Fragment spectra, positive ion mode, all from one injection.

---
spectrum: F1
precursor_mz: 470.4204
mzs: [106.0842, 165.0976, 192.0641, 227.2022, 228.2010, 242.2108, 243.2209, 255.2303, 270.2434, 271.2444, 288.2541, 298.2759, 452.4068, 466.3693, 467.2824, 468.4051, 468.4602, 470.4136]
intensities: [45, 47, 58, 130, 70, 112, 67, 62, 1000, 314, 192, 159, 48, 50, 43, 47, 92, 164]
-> Likely formula C28H55NO4 ([M+H]+, ion C28H56NO4+). This scan alone may not settle the call. RT = 11.8 min.
Chance of each structure for C28H55NO4 [M+H]+: 2-[dodecanoyl(2-hydroxyethyl)amino]ethyl dodecanoate, CCCCCCCCCCCC(=O)OCCN(CCO)C(=O)CCCCCCCCCCC, p=47% | not listed, p=53%
Peaks: 452.4068 = C28H54NO3+ (H2O lost) | 298.2759 = C18H36NO2+ | 288.2541 = C16H34NO3+ | 270.2434 = C16H32NO2+ | 255.2303 = C16H31O2+ | 242.2108 = C14H28NO2+ | 227.2022 = C14H27O2+

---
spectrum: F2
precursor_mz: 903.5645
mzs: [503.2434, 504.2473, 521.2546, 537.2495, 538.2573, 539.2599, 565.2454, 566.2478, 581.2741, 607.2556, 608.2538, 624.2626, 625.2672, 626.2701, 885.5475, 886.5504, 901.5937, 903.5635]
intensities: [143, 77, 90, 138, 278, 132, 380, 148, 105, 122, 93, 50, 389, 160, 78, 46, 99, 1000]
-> [M+H]+ of C55H74N4O7; a weak lead is C=Cc1c(C)c2cc3nc(c4c5nc(cc6[nH]c(cc1[nH]2)c(C)c6CC)C(C)=C5C(=O)OC4(O)C(=O)OC)C(CCC(=O)OCC=C(C)CCCC(C)CCCC(C)CCCC(C)C)C3C or something close to it. This scan alone may not settle the call. RT = 12.9 min.
Chance of each structure for C55H74N4O7 [M+H]+: C=Cc1c(C)c2cc3nc(c4c5nc(cc6[nH]c(cc1[nH]2)c(C)c6CC)C(C)=C5C(=O)OC4(O)C(=O)OC)C(CCC(=O)OCC=C(C)CCCC(C)CCCC(C)CCCC(C)C)C3C, p=57% | not listed, p=43%
Peaks: 903.5635 = C55H75N4O7+ (precursor) | 885.5475 = C55H73N4O6+ (H2O lost) | 625.2672 = C35H37N4O7+ | 607.2556 = C35H35N4O6+ | 581.2741 = C34H37N4O5+ | 565.2454 = C33H33N4O5+ | 537.2495 = C32H33N4O4+ | 504.2473 = C29H34N3O5+

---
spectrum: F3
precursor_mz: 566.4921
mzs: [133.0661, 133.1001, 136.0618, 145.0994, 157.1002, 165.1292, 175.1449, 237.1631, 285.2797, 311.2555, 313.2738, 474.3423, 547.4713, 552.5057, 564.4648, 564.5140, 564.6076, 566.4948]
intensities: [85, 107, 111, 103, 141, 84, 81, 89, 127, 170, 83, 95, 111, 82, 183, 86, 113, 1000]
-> Tentative composition C35H65O5+. What was isolated is the M+1 isotope of that ion. RT = 12.0 min

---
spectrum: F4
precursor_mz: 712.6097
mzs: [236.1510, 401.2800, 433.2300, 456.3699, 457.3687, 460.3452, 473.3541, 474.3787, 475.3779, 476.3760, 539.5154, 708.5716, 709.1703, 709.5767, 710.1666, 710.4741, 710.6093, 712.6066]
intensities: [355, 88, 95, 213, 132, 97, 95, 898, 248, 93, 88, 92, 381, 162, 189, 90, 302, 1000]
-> The ion is C42H82NO7+. RT = 11.9 min

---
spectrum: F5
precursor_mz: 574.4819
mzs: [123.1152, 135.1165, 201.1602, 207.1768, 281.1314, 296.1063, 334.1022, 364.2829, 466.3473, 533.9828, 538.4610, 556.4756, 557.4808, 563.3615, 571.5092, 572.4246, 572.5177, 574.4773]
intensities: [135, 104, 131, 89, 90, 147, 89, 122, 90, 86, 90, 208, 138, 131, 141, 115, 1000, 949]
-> Tentative composition C36H64NO4+. RT = 12.3 min

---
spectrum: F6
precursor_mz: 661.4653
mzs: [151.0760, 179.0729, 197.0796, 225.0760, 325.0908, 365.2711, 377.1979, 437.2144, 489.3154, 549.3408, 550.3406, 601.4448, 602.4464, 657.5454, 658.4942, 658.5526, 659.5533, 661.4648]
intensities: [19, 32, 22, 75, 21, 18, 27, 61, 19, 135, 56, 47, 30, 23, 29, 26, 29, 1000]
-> Tentative composition C37H66NaO8+. RT = 13.0 min.
Peaks: 661.4648 = C37H66NaO8+ (precursor) | 601.4448 = C35H62NaO6+ (C2H4O2 lost) | 549.3408 = C29H50NaO8+ | 489.3154 = C27H46NaO6+ | 437.2144 = C21H34NaO8+ | 377.1979 = C19H30NaO6+ | 365.2711 = C22H37O4+ | 151.0760 = C9H11O2+

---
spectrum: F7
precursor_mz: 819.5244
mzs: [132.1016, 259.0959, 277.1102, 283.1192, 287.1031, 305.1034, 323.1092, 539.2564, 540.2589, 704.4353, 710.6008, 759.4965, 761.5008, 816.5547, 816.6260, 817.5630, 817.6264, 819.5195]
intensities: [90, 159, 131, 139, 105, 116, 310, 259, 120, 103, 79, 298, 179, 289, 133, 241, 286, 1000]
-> Tentative composition C44H76NaO12+. This scan alone may not settle the call. RT = 12.5 min

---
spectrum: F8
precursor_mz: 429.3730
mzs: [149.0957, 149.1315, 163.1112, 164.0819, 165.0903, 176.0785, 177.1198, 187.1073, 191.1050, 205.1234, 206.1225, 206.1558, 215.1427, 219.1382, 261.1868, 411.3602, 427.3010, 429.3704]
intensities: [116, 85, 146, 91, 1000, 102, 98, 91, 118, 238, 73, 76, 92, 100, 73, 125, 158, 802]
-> Likely formula C29H48O2 ([M+H]+, ion C29H49O2+). Class: Prenol lipids. RT = 13.3 min.
Chance of each structure for C29H48O2 [M+H]+: Cc1c(C)c2c(c(C)c1O)CCC(C)(C=CCC(C)CCCC(C)CCCC(C)C)O2, p=25% | Cc1c(C)c2c(c(C)c1O)CCC(C)(CCCC(C)CCCC(C)CCC1CC1C)O2, p=4% | C=C(C)C(CCC(C)CCCC(C)C)CCC1(C)CCc2c(C)c(O)c(C)c(C)c2O1, p=3% | not listed, p=68%
Peaks: 429.3704 = C29H49O2+ (precursor) | 411.3602 = C29H47O+ (H2O lost) | 261.1868 = C17H25O2+ | 219.1382 = C14H19O2+ | 215.1427 = C15H19O+ | 205.1234 = C13H17O2+ | 191.1050 = C12H15O2+ | 165.0903 = C10H13O2+ | 163.1112 = C11H15O+ | 149.1315 = C11H17+ | 149.0957 = C10H13O+

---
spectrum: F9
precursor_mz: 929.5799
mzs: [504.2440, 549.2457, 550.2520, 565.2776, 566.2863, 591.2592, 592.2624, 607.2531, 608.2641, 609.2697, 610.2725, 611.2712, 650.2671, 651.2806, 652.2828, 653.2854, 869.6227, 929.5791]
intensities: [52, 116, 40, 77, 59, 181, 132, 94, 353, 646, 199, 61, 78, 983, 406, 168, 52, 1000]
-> Tentative composition C57H77N4O7+. RT = 13.3 min.
Peaks: 929.5791 = C57H77N4O7+ (precursor) | 651.2806 = C37H39N4O7+ | 609.2697 = C35H37N4O6+ | 608.2641 = C37H38NO7+ | 607.2531 = C35H35N4O6+ | 591.2592 = C35H35N4O5+ | 549.2457 = C33H33N4O4+

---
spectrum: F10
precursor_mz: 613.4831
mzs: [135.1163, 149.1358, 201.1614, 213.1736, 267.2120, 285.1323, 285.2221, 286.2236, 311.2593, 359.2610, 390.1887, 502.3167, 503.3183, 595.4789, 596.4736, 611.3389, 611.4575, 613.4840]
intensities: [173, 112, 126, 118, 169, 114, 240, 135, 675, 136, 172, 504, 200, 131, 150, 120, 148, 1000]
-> Likely formula C39H64O5 ([M+H]+, ion C39H65O5+). RT = 12.3 min

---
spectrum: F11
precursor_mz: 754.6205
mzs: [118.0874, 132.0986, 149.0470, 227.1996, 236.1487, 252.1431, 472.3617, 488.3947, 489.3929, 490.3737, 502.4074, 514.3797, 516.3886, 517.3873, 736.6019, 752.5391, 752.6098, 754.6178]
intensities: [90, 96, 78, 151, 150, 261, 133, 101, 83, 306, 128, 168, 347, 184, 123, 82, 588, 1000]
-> Tentative composition C44H84NO8+. RT = 12.5 min.
Peaks: 754.6178 = C44H84NO8+ (precursor) | 736.6019 = C44H82NO7+ (H2O lost) | 516.3886 = C28H54NO7+ | 514.3797 = C28H52NO7+ | 502.4074 = C28H56NO6+ | 490.3737 = C26H52NO7+ | 488.3947 = C27H54NO6+ | 472.3617 = C26H50NO6+ | 252.1431 = C10H22NO6+ | 236.1487 = C10H22NO5+ | 227.1996 = C14H27O2+ | 118.0874 = C5H12NO2+

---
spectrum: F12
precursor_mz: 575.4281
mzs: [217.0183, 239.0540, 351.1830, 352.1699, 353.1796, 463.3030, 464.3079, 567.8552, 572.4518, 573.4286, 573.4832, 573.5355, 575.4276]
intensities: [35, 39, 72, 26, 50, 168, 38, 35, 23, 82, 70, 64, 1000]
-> Tentative composition C33H60NaO6+. This scan alone may not settle the call. RT = 13.2 min

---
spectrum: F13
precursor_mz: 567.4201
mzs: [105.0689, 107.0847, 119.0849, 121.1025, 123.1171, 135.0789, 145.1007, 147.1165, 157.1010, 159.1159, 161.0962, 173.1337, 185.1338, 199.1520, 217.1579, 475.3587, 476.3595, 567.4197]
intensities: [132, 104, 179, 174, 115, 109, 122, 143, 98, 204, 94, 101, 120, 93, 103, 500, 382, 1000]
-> Tentative composition C40H55O2+. Class: Prenol lipids. RT = 13.4 min.
Peaks: 567.4197 = C40H55O2+ (precursor) | 475.3587 = C33H47O2+ (C7H8 lost) | 217.1579 = C15H21O+ | 185.1338 = C14H17+ | 173.1337 = C13H17+ | 161.0962 = C11H13O+ | 159.1159 = C12H15+ | 157.1010 = C12H13+ | 147.1165 = C11H15+ | 145.1007 = C11H13+ | 135.0789 = C9H11O+ | 123.1171 = C9H15+ | 121.1025 = C9H13+ | 119.0849 = C9H11+ | 107.0847 = C8H11+ | 105.0689 = C8H9+

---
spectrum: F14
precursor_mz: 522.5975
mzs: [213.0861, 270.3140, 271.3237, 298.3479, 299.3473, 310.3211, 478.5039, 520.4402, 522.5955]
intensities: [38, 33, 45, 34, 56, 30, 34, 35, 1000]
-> Tentative composition C36H76N+. RT = 13.7 min

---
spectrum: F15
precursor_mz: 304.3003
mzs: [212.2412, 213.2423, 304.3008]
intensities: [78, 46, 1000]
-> Tentative composition C21H38N+. This scan alone may not settle the call. RT = 13.7 min

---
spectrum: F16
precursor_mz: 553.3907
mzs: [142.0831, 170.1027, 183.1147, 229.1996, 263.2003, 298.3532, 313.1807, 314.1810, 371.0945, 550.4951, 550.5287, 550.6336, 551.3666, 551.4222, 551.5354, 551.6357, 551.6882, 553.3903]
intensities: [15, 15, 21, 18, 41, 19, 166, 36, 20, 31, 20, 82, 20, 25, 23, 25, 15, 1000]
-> Tentative composition C30H58NaO5S+. This scan alone may not settle the call. RT = 12.7 min

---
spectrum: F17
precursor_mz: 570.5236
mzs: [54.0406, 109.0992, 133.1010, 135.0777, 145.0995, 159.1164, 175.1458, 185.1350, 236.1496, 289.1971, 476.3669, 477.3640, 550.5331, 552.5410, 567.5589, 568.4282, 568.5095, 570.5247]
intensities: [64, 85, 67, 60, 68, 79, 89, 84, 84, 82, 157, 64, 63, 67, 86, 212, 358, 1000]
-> Tentative composition C38H68NO2+. RT = 13.1 min

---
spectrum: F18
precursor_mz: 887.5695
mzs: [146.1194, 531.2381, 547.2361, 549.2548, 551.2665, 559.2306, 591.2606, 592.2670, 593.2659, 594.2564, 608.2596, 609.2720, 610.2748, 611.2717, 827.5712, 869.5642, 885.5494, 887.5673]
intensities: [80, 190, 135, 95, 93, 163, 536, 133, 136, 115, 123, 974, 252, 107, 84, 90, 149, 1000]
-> Tentative composition C55H75N4O6+. Class: Tetrapyrroles and derivatives. RT = 13.1 min.
Chance of each structure for C55H74N4O6 [M+H]+: Bacteriochlorophyll B, CC=C1c2cc3[nH]c4c(c3C)C(=O)C(C(=O)OC)c4c3nc(cc4[nH]c(cc(n2)C1C)c(C(C)=O)c4C)C(C)C3CCC(=O)OCC=C(C)CCCC(C)CCCC(C)CCCC(C)C, p=15% | C=Cc1c(=CO)c2cc3nc(c4c5nc(cc6[nH]c(cc1[nH]2)c(C)c6CC)=C(C)C5=C(O)C4C(=O)OC)C(CCC(=O)OCC=C(C)CCCC(C)CCCC(C)CCCC(C)C)C3C, p=4% | C=Cc1c(C)c2cc3nc(c4c5[nH]c(cc6nc(cc1[nH]2)C(CO)=C6CC)c(C)c5C(O)=C4C(=O)OC)C(CCC(=O)OCC=C(C)CCCC(C)CCCC(C)CCCC(C)C)C3C, p=3% | not listed, p=78%
Peaks: 887.5673 = C55H75N4O6+ (precursor) | 869.5642 = C55H73N4O5+ (H2O lost) | 609.2720 = C35H37N4O6+ | 594.2564 = C35H36N3O6+ | 591.2606 = C35H35N4O5+ | 559.2306 = C34H31N4O4+ | 551.2665 = C33H35N4O4+ | 549.2548 = C33H33N4O4+ | 547.2361 = C33H31N4O4+ | 531.2381 = C33H31N4O3+ | 146.1194 = C7H16NO2+

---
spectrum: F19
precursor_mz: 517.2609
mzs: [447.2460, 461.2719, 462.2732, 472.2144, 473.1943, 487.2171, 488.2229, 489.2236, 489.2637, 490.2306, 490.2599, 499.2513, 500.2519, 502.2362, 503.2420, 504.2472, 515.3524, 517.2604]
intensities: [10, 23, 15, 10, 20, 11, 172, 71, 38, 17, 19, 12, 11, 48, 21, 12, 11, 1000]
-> Tentative composition C33H33N4O2+. Class: Tetrapyrroles and derivatives. RT = 13.0 min.
Chance of each structure for C33H32N4O2 [M+H]+: C=Cc1c(C)c2cc3nc4c5c6[nH]c(cc7nc(cc1[nH]2)C(C)=C7CC)c(C)c6C(=O)C5=C(O)CCC4C3C, p=44% | not listed, p=56%
Peaks: 517.2604 = C33H33N4O2+ (precursor) | 499.2513 = C33H31N4O+ (H2O lost) | 489.2637 = C32H33N4O+ (CO lost) | 487.2171 = C31H27N4O2+ (C2H6 lost) | 473.1943 = C30H25N4O2+ (C3H8 lost) | 461.2719 = C31H33N4+ (C2O2 lost) | 447.2460 = C31H31N2O+ (C2H2N2O lost)

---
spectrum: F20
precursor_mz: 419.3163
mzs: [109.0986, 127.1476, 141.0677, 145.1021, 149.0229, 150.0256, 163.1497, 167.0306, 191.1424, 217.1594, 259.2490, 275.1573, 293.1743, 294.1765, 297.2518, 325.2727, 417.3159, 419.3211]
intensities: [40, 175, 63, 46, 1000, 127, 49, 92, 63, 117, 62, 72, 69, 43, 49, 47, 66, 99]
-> Tentative composition C26H43O4+. Class: Benzene and substituted derivatives. RT = 11.9 min.
Peaks: 325.2727 = C20H37O3+ (C6H6O lost) | 293.1743 = C17H25O4+ | 217.1594 = C15H21O+ | 191.1424 = C13H19O+ | 163.1497 = C12H19+ | 149.0229 = C8H5O3+ | 145.1021 = C11H13+ | 127.1476 = C9H19+

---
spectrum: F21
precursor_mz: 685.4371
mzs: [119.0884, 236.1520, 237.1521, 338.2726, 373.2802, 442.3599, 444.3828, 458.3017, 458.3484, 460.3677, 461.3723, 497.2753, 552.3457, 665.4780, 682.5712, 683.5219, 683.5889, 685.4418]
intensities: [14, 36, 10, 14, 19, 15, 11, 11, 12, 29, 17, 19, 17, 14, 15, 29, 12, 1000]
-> Likely Tris(2,4-di-tert-butylphenyl)phosphate, CC(C)(C)c1ccc(OP(=O)(Oc2ccc(C(C)(C)C)cc2C(C)(C)C)Oc2ccc(C(C)(C)C)cc2C(C)(C)C)c(C(C)(C)C)c1 (C42H63O4P, [M+Na]+). Class: Organic phosphoric acids and derivatives. Another ion of the same compound would help confirm this. RT = 14.0 min.
Peaks: 685.4418 = C42H63NaO4P+ (precursor) | 497.2753 = C28H43NaO4P+ | 373.2802 = C19H43NaO3P+

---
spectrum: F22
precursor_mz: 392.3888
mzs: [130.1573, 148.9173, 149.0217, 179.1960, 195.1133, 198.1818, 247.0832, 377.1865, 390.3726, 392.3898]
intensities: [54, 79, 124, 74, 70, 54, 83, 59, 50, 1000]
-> The ion is C26H50NO+. This scan alone may not settle the call. RT = 12.2 min

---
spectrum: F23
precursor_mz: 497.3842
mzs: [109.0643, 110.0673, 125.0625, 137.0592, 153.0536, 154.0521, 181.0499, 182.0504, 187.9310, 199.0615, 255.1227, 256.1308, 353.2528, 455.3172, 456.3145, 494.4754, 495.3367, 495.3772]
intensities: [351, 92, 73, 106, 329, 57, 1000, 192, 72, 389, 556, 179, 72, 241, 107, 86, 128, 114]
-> Likely formula C29H52O6 ([M+H]+, ion C29H53O6+). This scan alone may not settle the call. RT = 12.2 min.
Peaks: 255.1227 = C13H19O5+ | 199.0615 = C9H11O5+ | 181.0499 = C9H9O4+ | 153.0536 = C8H9O3+ | 137.0592 = C8H9O2+ | 109.0643 = C7H9O+

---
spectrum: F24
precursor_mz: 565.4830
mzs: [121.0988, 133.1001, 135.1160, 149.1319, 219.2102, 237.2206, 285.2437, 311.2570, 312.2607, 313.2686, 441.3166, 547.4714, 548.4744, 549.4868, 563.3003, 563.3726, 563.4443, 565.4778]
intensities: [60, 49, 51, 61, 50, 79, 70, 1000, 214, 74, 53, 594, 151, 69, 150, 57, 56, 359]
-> Likely formula C35H64O5 ([M+H]+, ion C35H65O5+). Class: Glycerolipids. RT = 11.9 min.
Peaks: 565.4778 = C35H65O5+ (precursor) | 547.4714 = C35H63O4+ (H2O lost) | 311.2570 = C19H35O3+ | 285.2437 = C17H33O3+ | 237.2206 = C16H29O+ | 219.2102 = C16H27+ | 149.1319 = C11H17+ | 135.1160 = C10H15+ | 133.1001 = C10H13+

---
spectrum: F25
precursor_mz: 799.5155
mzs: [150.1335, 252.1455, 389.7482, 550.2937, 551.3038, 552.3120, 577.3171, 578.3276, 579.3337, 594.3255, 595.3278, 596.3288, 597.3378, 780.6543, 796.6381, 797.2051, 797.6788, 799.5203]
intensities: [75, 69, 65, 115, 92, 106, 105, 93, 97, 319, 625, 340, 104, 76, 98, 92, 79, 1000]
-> Tentative composition C51H67N4O4+. Class: Tetrapyrroles and derivatives. RT = 13.4 min.
Chance of each structure for C51H66N4O4 [M+H]+: CCCC1=C(C)C2=NC1=CC1=C(CC)C3=C(O)CC(=C4NC(=C(C)C5=NC(=C2)C(C(C)O)=C5C)C(C)C4CCC(=O)OCC=C(C)CCC=C(C)CCC=C(C)C)C3=N1, p=33% | CCC1=C2C=C3N=C(C=C4N=C(C=C5NC(=C6CC(O)=C1C6=N2)C(CCC(=O)OCC=C(C)CCC=C(C)CCC=C(C)C)C5C)C(C)=C4C(C)O)C(C)=C3CC(C)C, p=17% | CC(C)=CCCC(C)=CCCC(C)=CCOC(=O)CCC1C2=C3CC(O)=C4C3=NC(=C4C)C=C3N=C(C=C4N=C(C(C)=C4C(C)O)C(C)=C(N2)C1C)C(C)=C3CC(C)C, p=10% | not listed, p=40%
Peaks: 799.5203 = C51H67N4O4+ (precursor) | 596.3288 = C40H42N3O2+ | 578.3276 = C38H44NO4+ | 577.3171 = C36H41N4O3+ | 552.3120 = C36H42NO4+ | 550.2937 = C36H40NO4+

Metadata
Sample origin: Cyanobacteria
Acquired on: maXis
Preparation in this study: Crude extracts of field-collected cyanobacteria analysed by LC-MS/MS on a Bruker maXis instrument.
Method: maXis LC-MS/MS
Material: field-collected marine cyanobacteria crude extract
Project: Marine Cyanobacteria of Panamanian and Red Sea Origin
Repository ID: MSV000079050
